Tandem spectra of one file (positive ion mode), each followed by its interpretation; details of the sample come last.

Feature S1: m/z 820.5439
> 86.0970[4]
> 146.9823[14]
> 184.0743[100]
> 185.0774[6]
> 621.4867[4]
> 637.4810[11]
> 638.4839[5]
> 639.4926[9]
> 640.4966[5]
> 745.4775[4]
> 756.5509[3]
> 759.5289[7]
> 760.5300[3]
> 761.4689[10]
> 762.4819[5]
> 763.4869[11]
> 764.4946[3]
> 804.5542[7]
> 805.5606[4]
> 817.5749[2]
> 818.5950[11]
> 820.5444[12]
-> Ion formula probably C44H80NNaO9P+. A better scan would help confirm this. Estimated probability 0.75. Eluted at 9.1 min.
Peaks: 86.0970 C5H12N+; 146.9823 C2H5NaO4P+; 640.4966 C40H66NO5+; 763.4869 C41H73NaO9P+; 820.5444 C44H80NNaO9P+ precursor

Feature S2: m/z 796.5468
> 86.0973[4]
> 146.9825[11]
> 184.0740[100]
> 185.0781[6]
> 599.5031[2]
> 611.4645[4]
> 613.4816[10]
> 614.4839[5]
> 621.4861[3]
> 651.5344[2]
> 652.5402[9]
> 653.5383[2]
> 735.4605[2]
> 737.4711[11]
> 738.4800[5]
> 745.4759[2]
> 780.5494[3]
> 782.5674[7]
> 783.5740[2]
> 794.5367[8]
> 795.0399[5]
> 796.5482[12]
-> Ion formula probably C42H80NNaO9P+. Estimated probability 0.64. Eluted at 9.0 min.
Peaks: 86.0973 C5H12N+; 146.9825 C2H5NaO4P+; 737.4711 C39H71NaO9P+; 796.5482 C42H80NNaO9P+ precursor

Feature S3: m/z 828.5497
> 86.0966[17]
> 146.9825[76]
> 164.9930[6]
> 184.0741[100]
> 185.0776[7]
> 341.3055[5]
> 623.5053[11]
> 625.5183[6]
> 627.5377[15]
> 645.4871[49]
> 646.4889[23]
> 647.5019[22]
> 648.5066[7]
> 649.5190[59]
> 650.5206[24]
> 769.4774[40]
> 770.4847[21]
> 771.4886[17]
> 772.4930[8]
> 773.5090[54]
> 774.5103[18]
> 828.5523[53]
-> Ion formula probably C46H80NNaO8P+. Estimated probability 0.53. Eluted at 9.0 min.
Peaks: 86.0966 C5H12N+; 146.9825 C2H5NaO4P+; 164.9930 C2H7NaO5P+; 341.3055 C21H41O3+; 627.5377 C41H71O4+; 769.4774 C43H71NaO8P+; 770.4847 C43H72NaO8P+•; 773.5090 C43H75NaO8P+; 828.5523 C46H80NNaO8P+ precursor

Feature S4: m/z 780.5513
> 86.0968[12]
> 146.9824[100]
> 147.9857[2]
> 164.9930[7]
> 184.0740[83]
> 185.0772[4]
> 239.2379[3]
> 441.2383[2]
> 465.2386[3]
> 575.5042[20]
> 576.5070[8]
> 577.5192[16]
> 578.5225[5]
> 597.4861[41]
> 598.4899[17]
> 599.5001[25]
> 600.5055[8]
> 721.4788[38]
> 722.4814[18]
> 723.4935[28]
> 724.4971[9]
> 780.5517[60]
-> Tentatively the lipid PC 34:2 (C42H80NO8P, [M+Na]+). Estimated probability 0.52. Eluted at 9.5 min.
Peaks: 86.0968 C5H12N+; 146.9824 C2H5NaO4P+; 164.9930 C2H7NaO5P+; 721.4788 C39H71NaO8P+; 723.4935 C39H73NaO8P+; 780.5517 C42H80NNaO8P+ precursor

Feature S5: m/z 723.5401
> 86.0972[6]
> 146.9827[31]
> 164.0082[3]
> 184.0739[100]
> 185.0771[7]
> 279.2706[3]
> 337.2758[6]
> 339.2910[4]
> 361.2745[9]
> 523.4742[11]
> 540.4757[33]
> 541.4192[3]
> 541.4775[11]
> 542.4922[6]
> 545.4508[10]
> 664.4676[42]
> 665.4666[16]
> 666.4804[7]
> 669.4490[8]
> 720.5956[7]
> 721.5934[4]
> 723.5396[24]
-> Ion formula probably C39H77N2NaO6P+. Likely class: Sphingolipids. A better scan would help confirm this. Estimated probability 0.89. Eluted at 9.3 min.
Peaks: 86.0972 C5H12N+; 146.9827 C2H5NaO4P+; 540.4757 C34H63NNaO2+; 664.4676 C36H68NNaO6P+; 665.4666 C35H67N2NaO6P+; 723.5396 C39H77N2NaO6P+ precursor

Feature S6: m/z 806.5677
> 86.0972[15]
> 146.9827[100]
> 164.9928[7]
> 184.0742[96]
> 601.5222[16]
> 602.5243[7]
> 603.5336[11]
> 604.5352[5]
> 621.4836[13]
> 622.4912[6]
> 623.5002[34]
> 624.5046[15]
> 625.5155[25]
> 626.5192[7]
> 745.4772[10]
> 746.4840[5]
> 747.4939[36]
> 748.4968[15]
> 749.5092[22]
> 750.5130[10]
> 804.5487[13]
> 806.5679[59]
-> Ion formula C46H81NO8P+; adduct and structure open. Likely class: Glycerophospholipids. Estimated probability 0.95. Eluted at 9.7 min.
Peaks: 86.0972 C5H12N+; 184.0742 C5H15NO4P+; 601.5222 C39H69O4+; 603.5336 C39H71O4+; 806.5679 C46H81NO8P+ precursor

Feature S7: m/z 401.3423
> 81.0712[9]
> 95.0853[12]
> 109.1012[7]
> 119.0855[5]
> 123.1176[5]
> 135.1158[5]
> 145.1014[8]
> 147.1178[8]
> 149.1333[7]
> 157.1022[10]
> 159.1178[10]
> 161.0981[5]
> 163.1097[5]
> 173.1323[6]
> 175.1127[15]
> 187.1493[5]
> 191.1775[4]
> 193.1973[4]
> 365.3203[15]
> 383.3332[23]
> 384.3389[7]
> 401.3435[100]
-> [M+H]+ of C27H44O2; probably 7-Oxocholesterol, CC(C)CCCC(C)C1CCC2C3C(=O)C=C4CC(O)CCC4(C)C3CCC12C or a near isomer. Likely class: Steroids and steroid derivatives. Estimated probability 0.83. Eluted at 8.9 min.
Ranked candidates for C27H44O2 [M+H]+: 7-Oxocholesterol, CC(C)CCCC(C)C1CCC2C3C(=O)C=C4CC(O)CCC4(C)C3CCC12C 0.45; alfacalcidol, C=C1C(=CC=C2CCCC3(C)C2CCC3C(C)CCCC(C)C)CC(O)CC1O 0.07; 5.alpha.Cholest-7-ene-3.beta.ol-6-one, CC(C)CCCC(C)C1CCC2C3=CC(=O)C4CC(O)CCC4(C)C3CCC21C 0.06; CC(C)CCCC(C)C1CC2OC23C2CC=C4CC(O)CCC4(C)C2CCC13C 0.05; CCC(CCC(C)C1CCC2C1CCC1C3CCC(O)CC3=CC(=O)C12)C(C)C 0.05; not listed 0.32
Peaks: 95.0853 C7H11+; 109.1012 C8H13+; 119.0855 C9H11+; 123.1176 C9H15+; 145.1014 C11H13+; 147.1178 C11H15+; 149.1333 C11H17+; 157.1022 C12H13+; 159.1178 C12H15+; 173.1323 C13H17+; 175.1127 C12H15O+; 187.1493 C14H19+; 365.3203 C27H41+; 383.3332 C27H43O+; 401.3435 C27H45O2+ precursor

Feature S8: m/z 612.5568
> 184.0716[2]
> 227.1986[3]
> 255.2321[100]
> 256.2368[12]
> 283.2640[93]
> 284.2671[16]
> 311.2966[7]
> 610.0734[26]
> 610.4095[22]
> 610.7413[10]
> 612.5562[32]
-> C37H74NO5+; most likely C37H74NO5 as [M]+. No structure assigned. A better scan would help confirm this. Estimated probability 0.81. Eluted at 9.6 min.
Ranked candidates for C37H74NO5 [M]+: CCCCCCCCCCCCCCCC(=O)OCC[N+](C)(CCO)CCOC(=O)CCCCCCCCCCCCC (in silico) 0.15; not listed 0.85
Peaks: 255.2321 C16H31O2+; 283.2640 C18H35O2+; 311.2966 C20H39O2+; 612.5562 C37H74NO5+ precursor

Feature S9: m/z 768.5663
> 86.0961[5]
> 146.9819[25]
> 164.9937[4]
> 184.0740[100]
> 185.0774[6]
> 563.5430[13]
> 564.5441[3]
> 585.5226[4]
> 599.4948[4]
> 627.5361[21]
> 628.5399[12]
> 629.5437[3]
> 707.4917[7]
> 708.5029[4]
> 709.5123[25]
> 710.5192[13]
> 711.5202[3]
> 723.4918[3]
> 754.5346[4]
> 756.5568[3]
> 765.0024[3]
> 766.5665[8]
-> Tentatively the lipid PC 32:0;O2 (C40H80NO10P, [M+H]+). What was isolated is the M+2 isotope of that ion. Estimated probability 0.55. Eluted at 9.3 min.

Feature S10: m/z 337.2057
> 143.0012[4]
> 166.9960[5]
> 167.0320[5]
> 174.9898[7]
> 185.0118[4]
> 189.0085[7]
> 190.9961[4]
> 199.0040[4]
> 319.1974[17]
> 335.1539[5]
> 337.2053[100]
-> Ion formula probably C19H30ClN2O+. A better scan would help confirm this. Eluted at 8.0 min.

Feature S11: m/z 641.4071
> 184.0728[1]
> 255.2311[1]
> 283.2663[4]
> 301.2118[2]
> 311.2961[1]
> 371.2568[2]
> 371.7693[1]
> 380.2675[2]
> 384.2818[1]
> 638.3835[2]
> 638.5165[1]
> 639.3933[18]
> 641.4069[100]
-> Ion formula probably C36H58NaO8+. A better scan would help confirm this. Eluted at 8.4 min.

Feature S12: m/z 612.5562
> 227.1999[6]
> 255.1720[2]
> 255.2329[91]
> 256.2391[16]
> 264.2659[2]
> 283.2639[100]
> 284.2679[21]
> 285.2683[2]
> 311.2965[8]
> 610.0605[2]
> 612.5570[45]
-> Tentative formulas, best first: C37H74NO5+ (71% of fragment height). If C37H74NO5+: assigned ions: 311.2965 C20H39O2+, 283.2639 C18H35O2+, 255.2329 C16H31O2+. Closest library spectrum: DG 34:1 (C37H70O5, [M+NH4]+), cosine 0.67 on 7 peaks; too weak to name it. Eluted at 9.1 min.

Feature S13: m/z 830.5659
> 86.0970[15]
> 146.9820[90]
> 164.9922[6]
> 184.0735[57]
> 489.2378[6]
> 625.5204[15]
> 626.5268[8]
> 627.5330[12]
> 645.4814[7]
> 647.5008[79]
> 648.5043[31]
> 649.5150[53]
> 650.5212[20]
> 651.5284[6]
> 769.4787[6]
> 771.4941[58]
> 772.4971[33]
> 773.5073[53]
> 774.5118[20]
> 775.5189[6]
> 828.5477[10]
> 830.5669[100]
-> Likely the lipid PC 38:5 (C46H82NO8P, [M+Na]+). A better scan would help confirm this. Estimated probability 0.88. Eluted at 9.2 min.
Peaks: 86.0970 C5H12N+; 146.9820 C2H5NaO4P+; 164.9922 C2H7NaO5P+; 489.2378 C25H39NaO6P+; 627.5330 C39H72NaO4+; 771.4941 C43H73NaO8P+; 830.5669 C46H82NNaO8P+ precursor

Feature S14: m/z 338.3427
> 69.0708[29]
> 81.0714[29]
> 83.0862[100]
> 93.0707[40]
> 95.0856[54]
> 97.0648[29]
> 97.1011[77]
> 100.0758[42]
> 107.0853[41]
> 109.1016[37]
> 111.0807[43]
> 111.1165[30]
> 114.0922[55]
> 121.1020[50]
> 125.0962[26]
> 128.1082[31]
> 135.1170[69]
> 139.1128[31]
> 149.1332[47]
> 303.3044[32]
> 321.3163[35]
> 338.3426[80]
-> C22H44NO+; most likely C22H43NO as [M+H]+. No structure assigned. Likely class: Fatty Acyls. Estimated probability 0.97. Eluted at 9.1 min.
Peaks: 69.0708 C5H9+; 83.0862 C6H11+; 93.0707 C7H9+; 95.0856 C7H11+; 97.0648 C6H9O+; 97.1011 C7H13+; 100.0758 C5H10NO+; 107.0853 C8H11+; 109.1016 C8H13+; 111.0807 C7H11O+; 111.1165 C8H15+; 114.0922 C6H12NO+; 121.1020 C9H13+; 125.0962 C8H13O+; 128.1082 C7H14NO+; 135.1170 C10H15+; 139.1128 C9H15O+; 149.1332 C11H17+; 303.3044 C22H39+; 321.3163 C22H41O+; 338.3426 C22H44NO+ precursor

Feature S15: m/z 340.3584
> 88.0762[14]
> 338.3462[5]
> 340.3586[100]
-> C22H46NO+; most likely C22H45NO as [M+H]+. No structure assigned. Estimated probability 0.93. Eluted at 9.4 min.
Ranked candidates for C22H45NO [M+H]+: 4-octadecylmorpholine, CCCCCCCCCCCCCCCCCCN1CCOCC1 0.15; N-octadecylbutanamide, CCCCCCCCCCCCCCCCCCNC(=O)CCC 0.04; not listed 0.81
Peaks: 88.0762 C4H10NO+; 340.3586 C22H46NO+ precursor

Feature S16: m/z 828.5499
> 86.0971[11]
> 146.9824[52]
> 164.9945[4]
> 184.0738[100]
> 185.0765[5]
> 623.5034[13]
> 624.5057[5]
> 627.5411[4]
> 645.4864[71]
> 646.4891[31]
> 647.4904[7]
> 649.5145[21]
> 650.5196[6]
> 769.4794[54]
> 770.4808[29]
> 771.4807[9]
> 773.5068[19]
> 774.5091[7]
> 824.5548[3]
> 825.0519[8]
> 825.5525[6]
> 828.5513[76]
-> Ion formula probably C46H80NNaO8P+. Likely class: Glycerophospholipids. Estimated probability 0.89. Eluted at 8.4 min.
Peaks: 86.0971 C5H12N+; 146.9824 C2H5NaO4P+; 769.4794 C43H71NaO8P+; 828.5513 C46H80NNaO8P+ precursor

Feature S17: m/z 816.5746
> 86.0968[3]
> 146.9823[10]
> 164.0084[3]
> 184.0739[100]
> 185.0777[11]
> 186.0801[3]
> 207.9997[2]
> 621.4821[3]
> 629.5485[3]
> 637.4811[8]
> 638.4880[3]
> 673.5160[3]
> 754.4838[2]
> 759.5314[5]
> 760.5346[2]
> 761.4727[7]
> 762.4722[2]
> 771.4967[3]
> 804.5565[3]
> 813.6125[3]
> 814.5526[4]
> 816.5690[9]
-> Ion formula probably C44H83NO10P+. This ion alone may not settle the call. Estimated probability 0.50. Eluted at 9.4 min.
Peaks: 184.0739 C5H15NO4P+; 637.4811 C34H70O8P+; 816.5690 C44H83NO10P+ precursor

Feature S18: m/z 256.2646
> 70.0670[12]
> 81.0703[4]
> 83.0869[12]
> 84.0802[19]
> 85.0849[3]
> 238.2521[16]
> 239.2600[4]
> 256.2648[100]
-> Ion formula C16H34NO+; adduct and structure open. A better scan would help confirm this. Eluted at 8.7 min.

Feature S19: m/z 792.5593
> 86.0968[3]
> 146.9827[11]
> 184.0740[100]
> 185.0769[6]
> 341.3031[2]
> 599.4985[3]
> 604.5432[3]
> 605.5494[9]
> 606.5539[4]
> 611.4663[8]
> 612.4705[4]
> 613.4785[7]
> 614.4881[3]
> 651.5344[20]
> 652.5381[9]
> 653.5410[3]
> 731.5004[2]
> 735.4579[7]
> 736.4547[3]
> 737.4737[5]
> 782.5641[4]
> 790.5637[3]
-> Ion formula probably C45H79NO8P+. A better scan would help confirm this. Estimated probability 0.68. Eluted at 9.1 min.
Peaks: 184.0740 C5H15NO4P+; 605.5494 C39H73O4+

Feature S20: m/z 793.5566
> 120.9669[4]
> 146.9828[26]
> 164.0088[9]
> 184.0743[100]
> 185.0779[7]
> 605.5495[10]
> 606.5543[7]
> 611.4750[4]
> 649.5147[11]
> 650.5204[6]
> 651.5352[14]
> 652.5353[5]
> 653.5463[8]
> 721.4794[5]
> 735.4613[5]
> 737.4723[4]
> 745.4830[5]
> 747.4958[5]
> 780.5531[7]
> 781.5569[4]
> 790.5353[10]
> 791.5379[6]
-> Ion formula C45H79NO8P+; adduct and structure open. Likely class: Glycerophospholipids. What was isolated is the M+1 isotope of that ion. Estimated probability 0.94. Eluted at 9.5 min.

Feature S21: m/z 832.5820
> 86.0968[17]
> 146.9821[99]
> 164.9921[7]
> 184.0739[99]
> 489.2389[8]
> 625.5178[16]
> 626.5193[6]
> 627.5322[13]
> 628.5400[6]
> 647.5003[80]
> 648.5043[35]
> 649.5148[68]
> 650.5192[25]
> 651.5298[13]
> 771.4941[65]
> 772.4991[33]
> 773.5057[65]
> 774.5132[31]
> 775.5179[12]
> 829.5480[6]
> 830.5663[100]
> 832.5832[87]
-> Ion formula probably C48H83NO8P+. A better scan would help confirm this. Estimated probability 0.87. Eluted at 9.1 min.
Peaks: 86.0968 C5H12N+; 184.0739 C5H15NO4P+; 647.5003 C36H72O7P+; 774.5132 C44H73NO8P+; 832.5832 C48H83NO8P+ precursor

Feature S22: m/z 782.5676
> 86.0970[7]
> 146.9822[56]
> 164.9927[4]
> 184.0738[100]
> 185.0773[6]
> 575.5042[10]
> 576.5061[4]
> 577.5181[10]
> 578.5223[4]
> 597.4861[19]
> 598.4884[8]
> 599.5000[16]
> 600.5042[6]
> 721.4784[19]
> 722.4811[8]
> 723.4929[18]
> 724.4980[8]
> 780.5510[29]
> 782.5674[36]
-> Ion formula probably C42H82NNaO8P+. Likely class: Glycerophospholipids. Estimated probability 0.86. Eluted at 9.4 min.
Peaks: 86.0970 C5H12N+; 146.9822 C2H5NaO4P+; 164.9927 C2H7NaO5P+; 723.4929 C39H73NaO8P+; 782.5674 C42H82NNaO8P+ precursor

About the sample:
Species: Mus musculus
Mass spectrometer: impact
Preparation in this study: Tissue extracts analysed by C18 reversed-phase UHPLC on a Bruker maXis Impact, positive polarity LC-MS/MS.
Method: C18 RP-UHPLC positive maXis Impact
Material: uterus
Tags: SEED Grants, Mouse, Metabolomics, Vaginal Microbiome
